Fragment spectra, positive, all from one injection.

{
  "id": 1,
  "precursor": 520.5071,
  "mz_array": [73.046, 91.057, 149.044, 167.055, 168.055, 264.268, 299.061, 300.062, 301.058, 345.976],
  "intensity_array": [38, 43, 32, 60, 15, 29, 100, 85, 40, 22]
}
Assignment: Fragments with one fitting formula: 149.044 C5H9O5+. Formula: undetermined. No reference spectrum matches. Retention 261 s.

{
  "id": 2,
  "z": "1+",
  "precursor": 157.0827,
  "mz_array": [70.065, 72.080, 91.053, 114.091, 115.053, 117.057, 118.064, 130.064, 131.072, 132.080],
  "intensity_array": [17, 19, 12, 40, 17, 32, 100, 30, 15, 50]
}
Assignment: Formula: undetermined. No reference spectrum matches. Retention 312 s.

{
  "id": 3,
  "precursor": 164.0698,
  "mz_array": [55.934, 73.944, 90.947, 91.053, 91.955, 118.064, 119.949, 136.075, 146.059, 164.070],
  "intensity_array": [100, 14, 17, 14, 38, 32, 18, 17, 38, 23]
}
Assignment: Ion formula probably C9H10NO2+. Much of the strong signal is not assigned to this ion. Retention 275 s.

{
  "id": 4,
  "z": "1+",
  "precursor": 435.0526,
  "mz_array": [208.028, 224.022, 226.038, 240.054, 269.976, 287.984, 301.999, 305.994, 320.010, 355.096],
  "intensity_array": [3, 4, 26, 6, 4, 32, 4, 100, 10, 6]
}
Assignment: Formula: undetermined. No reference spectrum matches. Retention 304 s.

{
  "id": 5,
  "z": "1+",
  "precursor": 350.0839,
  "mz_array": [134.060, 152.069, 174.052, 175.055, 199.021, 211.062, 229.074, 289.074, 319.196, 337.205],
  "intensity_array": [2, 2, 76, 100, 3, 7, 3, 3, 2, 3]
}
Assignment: Ion C14H17NNaO8+, likely [M+Na]+ of C14H17NO8; structure open. Retention 267 s.

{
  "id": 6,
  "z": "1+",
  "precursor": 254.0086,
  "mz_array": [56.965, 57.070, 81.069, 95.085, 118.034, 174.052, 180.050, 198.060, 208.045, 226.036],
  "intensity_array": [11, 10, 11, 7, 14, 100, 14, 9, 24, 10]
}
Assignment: Ion formula probably C8H9NNaO5S+. Retention 305 s.
Peaks: 174.052 = C8H9NNaO2+ (loss of SO3); 81.069 = C6H9+

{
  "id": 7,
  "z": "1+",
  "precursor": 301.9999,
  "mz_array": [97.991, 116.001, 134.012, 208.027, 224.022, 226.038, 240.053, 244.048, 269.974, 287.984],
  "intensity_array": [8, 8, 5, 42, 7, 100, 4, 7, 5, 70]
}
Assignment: Formula: undetermined. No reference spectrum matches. Retention 305 s.

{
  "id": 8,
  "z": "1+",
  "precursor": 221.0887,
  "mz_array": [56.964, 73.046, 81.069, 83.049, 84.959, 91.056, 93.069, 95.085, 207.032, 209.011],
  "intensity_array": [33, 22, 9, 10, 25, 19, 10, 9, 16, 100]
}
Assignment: Composition C9H14N2NaO3+; not identified further. Another ion of the same compound would help confirm this. Much of the strong signal is not assigned to this ion. Retention 315 s.

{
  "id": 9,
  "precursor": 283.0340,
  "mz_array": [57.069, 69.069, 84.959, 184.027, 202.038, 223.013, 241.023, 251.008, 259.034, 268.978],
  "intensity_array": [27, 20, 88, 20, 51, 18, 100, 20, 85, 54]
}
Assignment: Ion formula probably C12H9F2N2O2S+. Retention 300 s.

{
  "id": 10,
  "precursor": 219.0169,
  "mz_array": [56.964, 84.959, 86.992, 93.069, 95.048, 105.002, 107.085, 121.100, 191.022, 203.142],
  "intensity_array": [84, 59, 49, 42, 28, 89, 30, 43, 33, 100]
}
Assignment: Neutral losses: CO to 191.022, C6H10O5 to 56.964. Formula: undetermined. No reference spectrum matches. Retention 290 s.

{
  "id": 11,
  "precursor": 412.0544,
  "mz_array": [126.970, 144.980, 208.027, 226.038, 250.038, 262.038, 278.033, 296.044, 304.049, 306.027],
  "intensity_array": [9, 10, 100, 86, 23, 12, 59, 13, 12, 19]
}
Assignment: Ranked ion formulas (unconfirmed): C15H20FKN3O3S2+, score 0.41. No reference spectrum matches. Retention 267 s.

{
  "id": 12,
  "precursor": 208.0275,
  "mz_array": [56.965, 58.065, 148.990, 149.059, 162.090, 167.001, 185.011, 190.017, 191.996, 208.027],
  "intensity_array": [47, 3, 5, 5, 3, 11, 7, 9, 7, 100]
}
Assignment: Reads as calcium adduct ion (CaC5H13N2O2Cl+). Retention 269 s.

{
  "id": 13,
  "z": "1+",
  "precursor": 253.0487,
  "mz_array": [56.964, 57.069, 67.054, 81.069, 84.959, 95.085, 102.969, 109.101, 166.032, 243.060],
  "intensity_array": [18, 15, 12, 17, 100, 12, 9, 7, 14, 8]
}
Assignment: Fragments with one fitting formula: 81.069 C6H9+, 67.054 C5H7+, 57.069 C4H9+. Formula: undetermined. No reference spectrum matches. Retention 317 s.

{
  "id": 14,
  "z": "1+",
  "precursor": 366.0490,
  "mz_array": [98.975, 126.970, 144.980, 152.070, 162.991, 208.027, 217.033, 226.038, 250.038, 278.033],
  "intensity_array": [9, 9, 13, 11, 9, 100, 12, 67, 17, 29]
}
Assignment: Fragments with one fitting formula: 152.070 C8H10NO2+. Ranked ion formulas (unconfirmed): C12H18NO8P2+, score 0.29. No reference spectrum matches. Retention 267 s.

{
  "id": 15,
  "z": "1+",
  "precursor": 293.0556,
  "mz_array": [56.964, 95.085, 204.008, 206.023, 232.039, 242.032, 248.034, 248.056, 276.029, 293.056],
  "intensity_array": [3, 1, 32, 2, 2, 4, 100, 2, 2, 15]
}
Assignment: Likely 3-(Cystein-S-yl)paracetamol, CC(=O)Nc1ccc(O)c(SCC(N)C(=O)O)c1 (C11H14N2O4S, [M+Na]+). Retention 316 s.
Possible structures for C11H14N2O4S [M+Na]+ (probability): 3-(Cystein-S-yl)paracetamol, CC(=O)Nc1ccc(O)c(SCC(N)C(=O)O)c1 (75%); not listed (25%)
Peaks: 293.056 = precursor; 248.034 = C10H11NNaO3S+ (loss of CH3NO); 204.008 = C8H7NNaO2S+ (loss of C3H7NO2)

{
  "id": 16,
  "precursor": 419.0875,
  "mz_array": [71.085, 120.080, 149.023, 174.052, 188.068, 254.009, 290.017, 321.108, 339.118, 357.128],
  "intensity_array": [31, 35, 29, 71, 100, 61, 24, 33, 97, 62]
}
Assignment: Fragments with one fitting formula: 120.080 C8H10N+, 71.085 C5H11+. Formula: undetermined. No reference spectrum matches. Retention 305 s.

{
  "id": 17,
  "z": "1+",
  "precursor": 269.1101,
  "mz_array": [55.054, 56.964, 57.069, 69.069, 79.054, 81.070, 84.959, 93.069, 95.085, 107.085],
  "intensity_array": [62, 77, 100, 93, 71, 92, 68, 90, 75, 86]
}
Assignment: Ion C10H18N2NaO5+, likely [M+Na]+ of C10H18N2O5; structure open. Another ion of the same compound would help confirm this. Retention 291 s.
Peaks: 107.085 = C8H11+; 95.085 = C7H11+; 93.069 = C7H9+; 81.070 = C6H9+; 79.054 = C6H7+; 69.069 = C5H9+; 57.069 = C4H9+; 55.054 = C4H7+

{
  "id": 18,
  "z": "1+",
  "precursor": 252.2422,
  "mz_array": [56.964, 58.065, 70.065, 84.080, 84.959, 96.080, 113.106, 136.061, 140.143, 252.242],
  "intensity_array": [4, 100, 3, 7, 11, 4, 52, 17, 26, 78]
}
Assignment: Ranked ion formulas (unconfirmed): C15H30N3+, score 0.68. The first would be C15H29N3 as [M+H]+. Under C15H30N3+: main product ions: 140.143 C9H18N+, 113.106 C6H13N2+, 84.080 C5H10N+, 58.065 C3H8N+. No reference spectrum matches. Retention 258 s.

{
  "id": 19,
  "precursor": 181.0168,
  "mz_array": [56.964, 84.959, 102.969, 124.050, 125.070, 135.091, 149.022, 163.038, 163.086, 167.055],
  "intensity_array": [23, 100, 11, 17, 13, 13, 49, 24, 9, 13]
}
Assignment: Reads as calcium adduct ion (CaC7H9O3+). Retention 314 s.

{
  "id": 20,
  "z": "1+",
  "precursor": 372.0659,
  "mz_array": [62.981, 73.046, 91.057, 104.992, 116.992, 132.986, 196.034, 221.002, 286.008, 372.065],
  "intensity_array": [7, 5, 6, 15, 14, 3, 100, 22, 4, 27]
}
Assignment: Neutral losses: C6H8O6 to 196.034. Ranked ion formulas (unconfirmed): C13H14N3O10+, score 0.53. The first would be C13H13N3O10 as [M+H]+. Under C13H14N3O10+: fragment formulas: 221.002 C5H5N2O8+, 196.034 C7H6N3O4+, 116.992 C2HN2O4+. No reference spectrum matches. Retention 267 s.

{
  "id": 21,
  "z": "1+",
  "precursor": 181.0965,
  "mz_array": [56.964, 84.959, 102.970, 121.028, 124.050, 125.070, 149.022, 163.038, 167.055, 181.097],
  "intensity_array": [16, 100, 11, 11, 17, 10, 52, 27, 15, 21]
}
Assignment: Composition C9H13N2O2+; not identified further. Another ion of the same compound would help confirm this. Much of the strong signal is not assigned to this ion. Retention 314 s.

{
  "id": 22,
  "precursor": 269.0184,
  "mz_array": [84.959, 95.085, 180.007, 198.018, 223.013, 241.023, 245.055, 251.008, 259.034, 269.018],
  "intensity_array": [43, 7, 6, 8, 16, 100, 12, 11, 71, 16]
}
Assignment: Neutral losses: H2O to 251.008, CO to 241.023, CH2O2 to 223.013. Formula: undetermined. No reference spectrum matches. Retention 299 s.

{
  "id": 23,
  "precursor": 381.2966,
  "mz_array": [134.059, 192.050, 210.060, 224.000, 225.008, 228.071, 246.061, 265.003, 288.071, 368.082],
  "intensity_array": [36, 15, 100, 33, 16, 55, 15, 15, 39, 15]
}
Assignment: Composition C21H42NaO4+; not identified further. Another ion of the same compound would help confirm this. Much of the strong signal is not assigned to this ion. Retention 266 s.

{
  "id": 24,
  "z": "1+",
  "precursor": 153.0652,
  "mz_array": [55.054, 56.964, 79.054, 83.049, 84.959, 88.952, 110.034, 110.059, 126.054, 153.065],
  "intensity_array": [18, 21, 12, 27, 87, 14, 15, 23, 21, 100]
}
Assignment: Ion formula probably C7H9N2O2+. This spectrum alone may not be enough to confirm it. Retention 300 s.

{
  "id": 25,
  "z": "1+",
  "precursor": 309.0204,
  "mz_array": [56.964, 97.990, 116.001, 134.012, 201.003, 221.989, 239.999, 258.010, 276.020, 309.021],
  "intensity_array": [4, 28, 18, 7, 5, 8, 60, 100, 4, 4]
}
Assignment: Reads as metal adduct ion. Retention 318 s.

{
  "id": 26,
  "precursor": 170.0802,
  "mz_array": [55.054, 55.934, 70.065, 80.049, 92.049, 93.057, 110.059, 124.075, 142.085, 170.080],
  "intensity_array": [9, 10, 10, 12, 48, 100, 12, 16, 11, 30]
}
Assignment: Ion C8H12NO3+, likely [M+H]+ of C8H11NO3; structure open. Retention 258 s.
Possible structures for C8H11NO3 [M+H]+ (probability): pyridoxine, Cc1ncc(CO)c(CO)c1O (12%); 2-hydroxy-1-[1-(2-hydroxyethyl)pyrrol-2-yl]ethanone, O=C(CO)c1cccn1CCO (6%); 7-(hydroxymethyl)-2,3-dihydro-1H-pyrrolizine-1,2-diol, OCc1ccn2c1C(O)C(O)C2 (4%); not listed (78%)
Peaks: 170.080 = precursor; 142.085 = C7H12NO2+ (loss of CO); 124.075 = C7H10NO+ (loss of CH2O2); 110.059 = C6H8NO+ (loss of C2H4O2); 93.057 = C6H7N+•; 92.049 = C6H6N+ (loss of C2H6O3); 80.049 = C5H6N+ (loss of C3H6O3); 70.065 = C4H8N+; 55.054 = C4H7+

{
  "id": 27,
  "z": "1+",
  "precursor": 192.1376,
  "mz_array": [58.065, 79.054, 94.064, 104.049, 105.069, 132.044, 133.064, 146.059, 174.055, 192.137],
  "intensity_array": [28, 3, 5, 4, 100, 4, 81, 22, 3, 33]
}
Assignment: Likely (4-acetylphenyl)methyl-trimethylazanium, CC(=O)c1ccc(C[N+](C)(C)C)cc1 (C12H18NO, [M]+). Retention 279 s.
Possible structures for C12H18NO [M]+ (probability): (4-acetylphenyl)methyl-trimethylazanium, CC(=O)c1ccc(C[N+](C)(C)C)cc1 (74%); not listed (26%)
Peaks: 192.137 = precursor; 133.064 = C9H9O+ from *Cc1ccc(C(C)=O)cc1; 105.069 = C8H9+ (loss of C4H9NO); 104.049 = C7H6N+ (loss of C5H12O); 94.064 = C6H8N+ (loss of C6H10O); 58.065 = C3H8N+ dimethyliminium

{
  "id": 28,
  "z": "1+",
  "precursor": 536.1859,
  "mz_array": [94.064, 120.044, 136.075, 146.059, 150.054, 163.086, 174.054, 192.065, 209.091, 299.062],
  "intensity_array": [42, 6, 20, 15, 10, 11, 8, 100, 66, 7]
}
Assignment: Fragments with one fitting formula: 136.075 C8H10NO+, 94.064 C6H8N+. Formula: undetermined. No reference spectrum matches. Retention 274 s.

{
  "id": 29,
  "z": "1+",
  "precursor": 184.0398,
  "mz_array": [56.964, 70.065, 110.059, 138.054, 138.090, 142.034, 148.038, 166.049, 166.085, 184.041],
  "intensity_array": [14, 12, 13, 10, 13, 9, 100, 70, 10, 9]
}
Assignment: Ion C8H10NO2S+, likely [M+H]+ of C8H9NO2S; structure open. Retention 260 s.
Peaks: 184.041 = precursor; 148.038 = C8H6NO2+ (loss of H4S); 138.054 = C7H8NO2+ (loss of CH2S); 110.059 = C6H8NO+ (loss of C2H2OS); 70.065 = C4H8N+

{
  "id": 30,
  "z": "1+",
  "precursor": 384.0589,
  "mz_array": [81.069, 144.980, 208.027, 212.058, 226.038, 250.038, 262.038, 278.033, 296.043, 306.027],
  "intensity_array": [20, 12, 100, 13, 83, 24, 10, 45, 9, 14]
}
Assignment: Neutral losses: C6H8O6 to 208.027. Fragments with one fitting formula: 81.069 C6H9+. Formula: undetermined. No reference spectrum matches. Retention 267 s.

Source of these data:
Sample origin: Homo sapiens
MS platform: Orbitrap Fusion Lumos
Run details: extract: cold ethanol protein precipitation; method: C18 HSS T3, positive mode; group: suite 2 material C; material: plasma (NIST RM 8231 suite)
Data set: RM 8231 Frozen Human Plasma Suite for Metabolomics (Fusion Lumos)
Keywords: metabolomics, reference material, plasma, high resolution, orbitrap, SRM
